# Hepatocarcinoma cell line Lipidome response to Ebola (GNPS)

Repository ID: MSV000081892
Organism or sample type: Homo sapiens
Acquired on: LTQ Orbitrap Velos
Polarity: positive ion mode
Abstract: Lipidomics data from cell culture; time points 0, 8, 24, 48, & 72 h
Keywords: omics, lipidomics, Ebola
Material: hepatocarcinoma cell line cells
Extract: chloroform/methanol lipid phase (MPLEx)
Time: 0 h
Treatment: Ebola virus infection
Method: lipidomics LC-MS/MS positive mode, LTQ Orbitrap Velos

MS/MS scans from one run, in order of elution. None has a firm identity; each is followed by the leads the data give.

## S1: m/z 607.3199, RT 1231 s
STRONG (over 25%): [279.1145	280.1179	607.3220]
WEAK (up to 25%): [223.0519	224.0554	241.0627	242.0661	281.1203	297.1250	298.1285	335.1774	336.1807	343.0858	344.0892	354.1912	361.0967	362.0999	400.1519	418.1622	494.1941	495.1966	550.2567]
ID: Ion formula probably C33H51O6P2+. The selected precursor is its M+2 isotope peak.

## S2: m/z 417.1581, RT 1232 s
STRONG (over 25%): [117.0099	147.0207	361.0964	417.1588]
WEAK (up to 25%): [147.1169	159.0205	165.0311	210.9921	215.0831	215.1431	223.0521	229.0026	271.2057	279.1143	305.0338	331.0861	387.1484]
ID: Mass differences fit C4H8 to 361.0964. Fragment formulas: 361.0964 C15H23O6P2+, 147.0207 C5H8O3P+. Tentatively CC(C)(C)c1ccc(OP2OCC3(COP(O)OC3)CO2)c(C(C)(C)C)c1 (C19H30O6P2, [M+H]+). Confidence 0.57.
Structure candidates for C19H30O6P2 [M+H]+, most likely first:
CC(C)(C)c1ccc(OP2OCC3(COP(O)OC3)CO2)c(C(C)(C)C)c1, p=0.57
CC(C)(C)c1cccc(C(C)(C)C)c1OP1OCC2(COP(O)OC2)CO1 (in silico), p=0.03
not listed, p=0.40

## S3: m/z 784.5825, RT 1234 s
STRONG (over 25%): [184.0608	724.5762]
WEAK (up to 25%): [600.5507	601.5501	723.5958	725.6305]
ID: Likely the lipid PC 36:3 (C44H82NO8P, [M+H]+). This scan alone may not settle the call. Confidence 0.75.

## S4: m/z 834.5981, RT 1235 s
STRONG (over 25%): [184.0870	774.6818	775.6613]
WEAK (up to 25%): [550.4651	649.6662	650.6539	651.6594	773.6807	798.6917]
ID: Ion formula probably C48H85NO8P+. This scan alone may not settle the call.

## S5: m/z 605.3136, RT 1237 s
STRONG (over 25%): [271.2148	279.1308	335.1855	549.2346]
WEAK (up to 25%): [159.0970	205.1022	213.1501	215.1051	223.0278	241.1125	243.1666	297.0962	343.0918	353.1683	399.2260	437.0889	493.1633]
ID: Ion formula C33H51O6P2+; adduct and structure open. This scan alone may not settle the call.

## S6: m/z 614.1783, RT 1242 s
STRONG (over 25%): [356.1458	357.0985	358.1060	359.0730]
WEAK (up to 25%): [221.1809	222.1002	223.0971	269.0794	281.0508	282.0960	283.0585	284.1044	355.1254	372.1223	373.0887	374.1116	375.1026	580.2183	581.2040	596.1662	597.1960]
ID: Candidate ion formulas, none certain: C29H32N3O10S+, score 0.31.

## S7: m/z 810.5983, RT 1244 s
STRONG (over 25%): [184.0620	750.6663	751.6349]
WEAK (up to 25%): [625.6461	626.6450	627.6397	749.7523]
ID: Ion formula C46H85NO8P+; adduct and structure open.

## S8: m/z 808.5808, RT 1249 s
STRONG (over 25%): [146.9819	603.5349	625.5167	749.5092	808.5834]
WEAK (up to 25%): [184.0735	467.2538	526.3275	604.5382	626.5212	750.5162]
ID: Mass differences fit C3H9N to 749.5092. Ion formula C44H84NNaO8P+; adduct and structure open. Confidence 0.95.

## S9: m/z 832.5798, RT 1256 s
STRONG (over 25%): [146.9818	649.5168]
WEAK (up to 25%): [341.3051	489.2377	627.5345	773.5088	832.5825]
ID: Mass differences fit C3H9N to 773.5088. Fragments: 773.5088 C43H75NaO8P+, 489.2377 C25H39NaO6P+, 341.3051 C21H41O3+, 146.9818 C2H5NaO4P+. A weak lead: PC 38:4, C46H84NO8P, [M+Na]+. Confidence 0.50.

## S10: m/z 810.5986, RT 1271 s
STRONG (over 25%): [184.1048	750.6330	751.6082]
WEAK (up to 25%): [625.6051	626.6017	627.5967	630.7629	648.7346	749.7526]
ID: Ion formula probably C46H85NO8P+. Some main peaks are unassigned, so the spectrum may be mixed.

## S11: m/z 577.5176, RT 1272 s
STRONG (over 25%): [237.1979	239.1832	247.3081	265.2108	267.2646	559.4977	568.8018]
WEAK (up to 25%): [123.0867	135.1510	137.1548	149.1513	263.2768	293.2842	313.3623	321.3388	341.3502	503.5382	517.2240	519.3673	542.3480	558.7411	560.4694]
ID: Ion formula C37H69O4+; adduct and structure open. This scan alone may not settle the call.

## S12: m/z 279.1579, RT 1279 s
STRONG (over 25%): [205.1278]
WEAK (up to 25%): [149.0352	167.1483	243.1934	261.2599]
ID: Ion formula C16H23O4+; adduct and structure open. This scan alone may not settle the call. Some main peaks are unassigned, so the spectrum may be mixed.

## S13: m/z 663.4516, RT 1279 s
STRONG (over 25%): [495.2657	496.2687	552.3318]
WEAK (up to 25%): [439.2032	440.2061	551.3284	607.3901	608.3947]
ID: Fragments: 551.3284 C34H48O4P+, 495.2657 C30H40O4P+, 439.2032 C26H32O4P+. [M+H]+ of C42H63O4P, probably Tris(2,4-di-tert-butylphenyl)phosphate, CC(C)(C)c1ccc(OP(=O)(Oc2ccc(C(C)(C)C)cc2C(C)(C)C)Oc2ccc(C(C)(C)C)cc2C(C)(C)C)c(C(C)(C)C)c1.

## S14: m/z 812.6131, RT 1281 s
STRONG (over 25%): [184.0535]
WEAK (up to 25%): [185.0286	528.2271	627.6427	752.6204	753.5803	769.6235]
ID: Ion formula probably C46H87NO8P+.

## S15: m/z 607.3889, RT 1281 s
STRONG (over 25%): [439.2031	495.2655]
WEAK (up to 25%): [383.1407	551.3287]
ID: Mass differences fit C4H8 to 551.3287. Likely formula C38H55O4P ([M+H]+, ion C38H56O4P+). Class: Organic phosphoric acids and derivatives. Confidence 0.88.
Structure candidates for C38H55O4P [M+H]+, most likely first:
CC(C)(C)c1ccc(OP(=O)(Oc2ccc(C(C)(C)C)cc2C(C)(C)C)Oc2ccc(C(C)(C)C)cc2C(C)(C)C)cc1 (in silico), p=0.16
(2-tert-butylphenyl) bis(2,4-ditert-butylphenyl) phosphate, CC(C)(C)c1ccc(OP(=O)(Oc2ccccc2C(C)(C)C)Oc2ccc(C(C)(C)C)cc2C(C)(C)C)c(C(C)(C)C)c1, p=0.04
not listed, p=0.80

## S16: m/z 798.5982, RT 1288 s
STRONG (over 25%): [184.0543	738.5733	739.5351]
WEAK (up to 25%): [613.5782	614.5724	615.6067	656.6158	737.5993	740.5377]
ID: Ion formula C45H85NO8P+; adduct and structure open. This scan alone may not settle the call.

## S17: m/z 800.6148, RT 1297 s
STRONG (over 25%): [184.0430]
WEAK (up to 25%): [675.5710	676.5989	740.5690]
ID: A weak lead: PE 40:2, C45H86NO8P, [M+H]+. This scan alone may not settle the call. Confidence 0.67.

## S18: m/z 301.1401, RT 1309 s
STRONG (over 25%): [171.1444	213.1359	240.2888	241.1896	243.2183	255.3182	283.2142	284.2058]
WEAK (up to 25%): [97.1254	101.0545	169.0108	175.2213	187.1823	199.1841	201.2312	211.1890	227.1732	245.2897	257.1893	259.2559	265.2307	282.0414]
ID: Ion formula C16H22NaO4+; adduct and structure open. This ion alone may not settle the call.

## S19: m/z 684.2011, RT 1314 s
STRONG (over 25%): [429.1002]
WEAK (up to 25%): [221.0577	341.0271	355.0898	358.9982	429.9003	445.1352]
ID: Likely siloxane background ion. This scan alone may not settle the call. Confidence 0.93.

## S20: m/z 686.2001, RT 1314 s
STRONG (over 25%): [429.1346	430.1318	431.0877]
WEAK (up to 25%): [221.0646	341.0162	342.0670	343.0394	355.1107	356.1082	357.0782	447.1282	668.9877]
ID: Likely siloxane background ion. This scan alone may not settle the call. Confidence 0.93.

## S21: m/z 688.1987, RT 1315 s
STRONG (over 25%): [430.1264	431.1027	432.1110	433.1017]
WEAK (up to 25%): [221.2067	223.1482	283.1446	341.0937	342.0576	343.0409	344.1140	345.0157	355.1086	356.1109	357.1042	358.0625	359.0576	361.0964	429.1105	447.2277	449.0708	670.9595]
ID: Candidate ion formulas, none certain: C29H39NO16P+, score 0.13.

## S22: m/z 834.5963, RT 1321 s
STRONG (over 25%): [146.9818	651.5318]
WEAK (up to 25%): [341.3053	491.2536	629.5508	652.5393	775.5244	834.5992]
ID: Mass differences fit C3H9N to 775.5244. Peaks explained: 629.5508 C41H73O4+, 146.9818 C2H5NaO4P+. Ion formula probably C46H86NNaO8P+. Class: Glycerophospholipids. Confidence 0.59.
